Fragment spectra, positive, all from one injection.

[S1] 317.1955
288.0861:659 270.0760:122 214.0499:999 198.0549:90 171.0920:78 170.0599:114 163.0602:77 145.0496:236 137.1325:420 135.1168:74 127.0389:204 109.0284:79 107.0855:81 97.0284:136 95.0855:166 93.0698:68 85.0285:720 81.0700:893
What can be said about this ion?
Likely formula C16H28O6 ([M+H]+, ion C16H29O6+). Retention 548 s.
Assigned peaks: 81.0700 C6H9+ | 85.0285 C4H5O2+ | 93.0698 C7H9+ | 95.0855 C7H11+ | 97.0284 C5H5O2+ | 107.0855 C8H11+ | 109.0284 C6H5O2+ | 127.0389 C6H7O3+ | 135.1168 C10H15+ | 137.1325 C10H17+ | 145.0496 C6H9O4+ | 163.0602 C6H11O5+

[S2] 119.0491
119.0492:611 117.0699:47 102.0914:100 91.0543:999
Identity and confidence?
Composition C8H7O+; not identified further. Retention 549 s.
Ranked candidates: Phenylacetic acid, O=C(O)Cc1ccccc1 as [M+H-H2O]+: 30% | 4-ethenylidenecyclohexa-2,5-dien-1-one, C=C=C1C=CC(=O)C=C1 as [M+H]+: 4% | none of these: 66%
Assigned peaks: 91.0543 C7H7+ | 119.0492 C8H7O+ (precursor)

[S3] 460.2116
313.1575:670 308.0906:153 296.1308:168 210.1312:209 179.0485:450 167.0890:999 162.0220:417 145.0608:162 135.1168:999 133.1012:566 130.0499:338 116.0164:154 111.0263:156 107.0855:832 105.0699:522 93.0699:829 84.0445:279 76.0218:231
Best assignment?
Tentative composition C20H34N3O7S+. Likely class: Carboxylic acids and derivatives. Retention 550 s.
Assigned peaks: 76.0218 C2H6NS+ | 84.0445 C4H6NO+ | 93.0699 C7H9+ | 105.0699 C8H9+ | 107.0855 C8H11+ | 111.0263 C6H7S+ | 116.0164 C4H6NOS+ | 130.0499 C5H8NO3+ | 133.1012 C10H13+ | 135.1168 C10H15+ | 145.0608 C5H9N2O3+ | 162.0220 C5H8NO3S+ | 167.0890 C10H15S+ | 210.1312 C12H20NS+ | 296.1308 C15H22NO3S+ | 308.0906 C10H18N3O6S+ | 313.1575 C15H25N2O3S+

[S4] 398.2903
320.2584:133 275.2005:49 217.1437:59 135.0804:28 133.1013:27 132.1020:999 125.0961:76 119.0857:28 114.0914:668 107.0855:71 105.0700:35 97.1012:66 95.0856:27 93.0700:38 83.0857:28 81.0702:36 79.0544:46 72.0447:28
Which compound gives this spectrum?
Likely formula C22H39NO5 ([M+H]+, ion C22H40NO5+). Retention 551 s.
Assigned peaks: 79.0544 C6H7+ | 97.1012 C7H13+ | 107.0855 C8H11+ | 114.0914 C6H12NO+ | 125.0961 C8H13O+ | 132.1020 C6H14NO2+ | 217.1437 C11H21O4+ | 320.2584 C20H34NO2+

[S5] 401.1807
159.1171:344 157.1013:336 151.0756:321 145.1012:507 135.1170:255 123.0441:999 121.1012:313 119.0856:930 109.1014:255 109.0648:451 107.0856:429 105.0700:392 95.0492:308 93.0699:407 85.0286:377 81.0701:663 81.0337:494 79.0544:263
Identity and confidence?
Likely formula C19H28O9 ([M+H]+, ion C19H29O9+). Retention 553 s.
Assigned peaks: 79.0544 C6H7+ | 81.0337 C5H5O+ | 81.0701 C6H9+ | 85.0286 C4H5O2+ | 93.0699 C7H9+ | 95.0492 C6H7O+ | 105.0700 C8H9+ | 107.0856 C8H11+ | 109.0648 C7H9O+ | 109.1014 C8H13+ | 119.0856 C9H11+ | 121.1012 C9H13+ | 123.0441 C7H7O2+ | 135.1170 C10H15+ | 145.1012 C11H13+ | 151.0756 C9H11O2+ | 157.1013 C12H13+ | 159.1171 C12H15+

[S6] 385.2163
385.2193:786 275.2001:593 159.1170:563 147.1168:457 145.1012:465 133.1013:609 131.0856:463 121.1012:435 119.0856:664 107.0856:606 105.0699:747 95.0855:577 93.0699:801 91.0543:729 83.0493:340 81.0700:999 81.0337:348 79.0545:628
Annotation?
Candidate ion formulas, none certain: C27H29O2+ 0.79. If C27H29O2+: fragment formulas: 159.1170 C12H15+, 147.1168 C11H15+, 145.1012 C11H13+, 133.1013 C10H13+, 131.0856 C10H11+, 121.1012 C9H13+, 119.0856 C9H11+, 107.0856 C8H11+, 105.0699 C8H9+, 95.0855 C7H11+, 93.0699 C7H9+, 91.0543 C7H7+, 83.0493 C5H7O+, 81.0700 C6H9+, 81.0337 C5H5O+, 79.0545 C6H7+. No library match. Retention 564 s.

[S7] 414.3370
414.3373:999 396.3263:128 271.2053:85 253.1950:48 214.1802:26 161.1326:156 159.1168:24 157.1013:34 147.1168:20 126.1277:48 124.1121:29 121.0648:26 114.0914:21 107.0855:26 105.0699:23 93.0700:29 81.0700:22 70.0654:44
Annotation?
[M+H]+ of C27H43NO2; best candidate, uncertain: Solasodine, CC1CCC2(NC1)OC1CC3C4CC=C5CC(O)CCC5(C)C4CCC3(C)C1C2C. Likely class: Steroids and steroid derivatives. Retention 564 s.
Ranked candidates for C27H43NO2 [M+H]+: Solasodine, CC1CCC2(NC1)OC1CC3C4CC=C5CC(O)CCC5(C)C4CCC3(C)C1C2C: 58% | CC1=C(CCC(C)CN)OC2CC3C4CC=C5CC(O)CCC5(C)C4CCC3(C)C12: 5% | CC1CCC2(NC1)OC1CC3C4CCC5CCC=C(O)C5(C)C4CCC3(C)C1C2C: 4% | none of these: 33%
Assigned peaks: 70.0654 C4H8N+ | 81.0700 C6H9+ | 93.0700 C7H9+ | 105.0699 C8H9+ | 107.0855 C8H11+ | 114.0914 C6H12NO+ | 121.0648 C8H9O+ | 124.1121 C8H14N+ | 126.1277 C8H16N+ | 147.1168 C11H15+ | 157.1013 C12H13+ | 159.1168 C12H15+ | 161.1326 C12H17+ | 214.1802 C12H24NO2+ | 253.1950 C19H25+ | 271.2053 C19H27O+ | 396.3263 C27H42NO+ | 414.3373 C27H44NO2+ (precursor)

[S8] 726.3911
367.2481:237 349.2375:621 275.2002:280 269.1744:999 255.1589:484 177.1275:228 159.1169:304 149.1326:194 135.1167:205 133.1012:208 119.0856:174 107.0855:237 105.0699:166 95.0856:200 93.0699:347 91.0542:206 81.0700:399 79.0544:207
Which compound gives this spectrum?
Tentative composition C33H60NO16+. Retention 565 s.
Assigned peaks: 79.0544 C6H7+ | 81.0700 C6H9+ | 91.0542 C7H7+ | 93.0699 C7H9+ | 95.0856 C7H11+ | 105.0699 C8H9+ | 107.0855 C8H11+ | 119.0856 C9H11+ | 133.1012 C10H13+ | 135.1167 C10H15+ | 149.1326 C11H17+ | 159.1169 C12H15+ | 177.1275 C12H17O+ | 255.1589 C14H23O4+ | 269.1744 C15H25O4+ | 275.2002 C18H27O2+ | 349.2375 C21H33O4+ | 367.2481 C21H35O5+

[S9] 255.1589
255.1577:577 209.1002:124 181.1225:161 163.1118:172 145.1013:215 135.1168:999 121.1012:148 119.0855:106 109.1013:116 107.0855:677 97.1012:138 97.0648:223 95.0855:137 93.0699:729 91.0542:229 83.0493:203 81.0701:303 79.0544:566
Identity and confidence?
Mass differences fit C6H10O4 to 109.1013. Candidate ion formulas, none certain: C14H23O4+ 0.82. If C14H23O4+: assigned ions: 181.1225 C11H17O2+, 163.1118 C11H15O+, 145.1013 C11H13+, 135.1168 C10H15+, 121.1012 C9H13+, 119.0855 C9H11+, 109.1013 C8H13+, 107.0855 C8H11+, 97.1012 C7H13+, 97.0648 C6H9O+, 95.0855 C7H11+, 93.0699 C7H9+, 91.0542 C7H7+, 83.0493 C5H7O+, 81.0701 C6H9+, 79.0544 C6H7+. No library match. Retention 565 s.

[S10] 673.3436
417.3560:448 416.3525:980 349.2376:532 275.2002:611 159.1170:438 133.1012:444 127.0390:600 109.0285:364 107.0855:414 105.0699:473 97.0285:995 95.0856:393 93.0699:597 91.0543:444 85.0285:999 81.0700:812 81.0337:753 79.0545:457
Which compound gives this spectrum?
Tentative composition C33H53O14+. Retention 566 s.
Assigned peaks: 79.0545 C6H7+ | 81.0337 C5H5O+ | 81.0700 C6H9+ | 85.0285 C4H5O2+ | 91.0543 C7H7+ | 93.0699 C7H9+ | 95.0856 C7H11+ | 97.0285 C5H5O2+ | 105.0699 C8H9+ | 107.0855 C8H11+ | 109.0285 C6H5O2+ | 127.0390 C6H7O3+ | 133.1012 C10H13+ | 159.1170 C12H15+ | 275.2002 C18H27O2+ | 349.2376 C21H33O4+

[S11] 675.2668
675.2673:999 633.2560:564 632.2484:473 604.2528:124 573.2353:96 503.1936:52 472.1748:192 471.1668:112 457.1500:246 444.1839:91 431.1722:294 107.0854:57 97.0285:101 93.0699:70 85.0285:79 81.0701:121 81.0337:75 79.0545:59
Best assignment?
Likely formula C35H38N4O10 ([M+H]+, ion C35H39N4O10+). Likely class: Tetrapyrroles and derivatives. A better scan would help confirm this. Retention 566 s.
Assigned peaks: 79.0545 C6H7+ | 81.0337 C5H5O+ | 81.0701 C6H9+ | 85.0285 C4H5O2+ | 93.0699 C7H9+ | 97.0285 C5H5O2+ | 107.0854 C8H11+ | 472.1748 C28H26NO6+ | 573.2353 C31H33N4O7+ | 604.2528 C34H38NO9+ | 633.2560 C33H37N4O9+ | 675.2673 C35H39N4O10+ (precursor)

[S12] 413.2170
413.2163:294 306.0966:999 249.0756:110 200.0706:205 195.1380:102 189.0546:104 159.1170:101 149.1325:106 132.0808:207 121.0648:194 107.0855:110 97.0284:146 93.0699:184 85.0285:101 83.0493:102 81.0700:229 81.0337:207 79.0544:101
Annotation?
Fragments with one fitting formula: 159.1170 C12H15+, 149.1325 C11H17+, 132.0808 C9H10N+, 121.0648 C8H9O+, 107.0855 C8H11+, 97.0284 C5H5O2+, 93.0699 C7H9+, 85.0285 C4H5O2+, 83.0493 C5H7O+, 81.0700 C6H9+, 81.0337 C5H5O+, 79.0544 C6H7+. Formula: undetermined. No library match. Retention 568 s.

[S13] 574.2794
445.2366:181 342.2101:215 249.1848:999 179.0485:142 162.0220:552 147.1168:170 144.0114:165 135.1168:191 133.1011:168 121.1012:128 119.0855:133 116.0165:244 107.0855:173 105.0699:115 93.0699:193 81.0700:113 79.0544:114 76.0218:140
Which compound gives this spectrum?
Mass differences fit C5H7NO3 to 445.2366. Fragments with one fitting formula: 147.1168 C11H15+, 135.1168 C10H15+, 133.1011 C10H13+, 121.1012 C9H13+, 119.0855 C9H11+, 107.0855 C8H11+, 105.0699 C8H9+, 93.0699 C7H9+, 81.0700 C6H9+, 79.0544 C6H7+. Formula: undetermined. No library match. Retention 569 s.

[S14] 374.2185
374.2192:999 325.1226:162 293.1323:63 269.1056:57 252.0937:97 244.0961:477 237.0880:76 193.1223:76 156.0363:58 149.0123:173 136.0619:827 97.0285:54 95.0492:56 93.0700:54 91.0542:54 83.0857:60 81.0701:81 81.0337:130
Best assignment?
Fragments with one fitting formula: 136.0619 C5H6N5+, 97.0285 C5H5O2+, 95.0492 C6H7O+, 93.0700 C7H9+, 91.0542 C7H7+, 83.0857 C6H11+, 81.0701 C6H9+, 81.0337 C5H5O+. Commonly read as 136.0619 (protonated adenine), though other structures fit. Candidate ion formulas, none certain: C19H28N5O3+ 0.08. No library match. Retention 572 s.

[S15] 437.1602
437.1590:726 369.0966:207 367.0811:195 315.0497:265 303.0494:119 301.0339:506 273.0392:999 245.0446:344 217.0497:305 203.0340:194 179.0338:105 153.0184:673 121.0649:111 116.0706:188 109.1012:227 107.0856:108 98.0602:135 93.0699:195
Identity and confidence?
Tentative composition C25H25O7+. Retention 573 s.
Ranked candidates for C25H24O7 [M+H]+: CC(C)=CCCC1(C)C=Cc2c(-c3oc4cc(O)cc(O)c4c(=O)c3O)ccc(O)c2O1: 8% | CC(C)=CCCC1(C)C=Cc2c(cc(O)c3c(=O)c(O)c(-c4ccc(O)c(O)c4)oc23)O1: 7% | CC1(C)C2CC=C(Cc3cc(-c4oc5c(O)c(O)cc(O)c5c(=O)c4O)ccc3O)C1C2 (in silico): 4% | none of these: 81%
Assigned peaks: 93.0699 C7H9+ | 107.0856 C8H11+ | 109.1012 C8H13+ | 121.0649 C8H9O+ | 153.0184 C7H5O4+ | 179.0338 C9H7O4+ | 203.0340 C11H7O4+ | 217.0497 C12H9O4+ | 245.0446 C13H9O5+ | 273.0392 C14H9O6+ | 301.0339 C15H9O7+ | 303.0494 C15H11O7+ | 315.0497 C16H11O7+ | 367.0811 C20H15O7+ | 369.0966 C20H17O7+ | 437.1590 C25H25O7+ (precursor)

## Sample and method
Organism: Solanum lycopersicum
Mass spectrometer: Q Exactive
Material: Leaves
Extract: methanol-water (1:1)
Method: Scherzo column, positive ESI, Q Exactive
Project: Tomato Endophyte Positive Mode
Tags: Tomato, Endophyte
